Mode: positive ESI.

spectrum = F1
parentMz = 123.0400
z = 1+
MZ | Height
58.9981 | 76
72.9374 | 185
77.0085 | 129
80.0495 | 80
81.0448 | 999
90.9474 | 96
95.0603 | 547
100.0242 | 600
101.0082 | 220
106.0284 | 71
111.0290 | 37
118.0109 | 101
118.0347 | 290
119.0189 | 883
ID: Probably not a sample metabolite as such: magnesium adduct ion, MgC4H7N2O+. A better scan would help confirm this. (p = 0.87). RT 0.2 min.

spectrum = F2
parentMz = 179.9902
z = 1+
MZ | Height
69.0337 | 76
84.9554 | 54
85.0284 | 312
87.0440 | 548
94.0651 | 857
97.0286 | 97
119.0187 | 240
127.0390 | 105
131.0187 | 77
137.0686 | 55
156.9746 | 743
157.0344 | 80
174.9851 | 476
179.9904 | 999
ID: No formula scored well. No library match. RT 0.3 min.

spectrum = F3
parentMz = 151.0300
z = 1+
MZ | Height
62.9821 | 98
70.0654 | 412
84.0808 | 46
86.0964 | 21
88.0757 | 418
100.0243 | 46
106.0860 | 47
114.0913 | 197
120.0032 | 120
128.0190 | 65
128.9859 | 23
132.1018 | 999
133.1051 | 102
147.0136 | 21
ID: No formula scored well. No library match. RT 0.3 min.

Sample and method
Species: Homo sapiens
Instrument: Q Exactive
Extract: ethanol-water (9:1)
Time: visit 2
Treatment: sleep restriction/sleep loss
Material: stool
Method: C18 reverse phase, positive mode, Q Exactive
Title: ONR Primary - Stool
Repository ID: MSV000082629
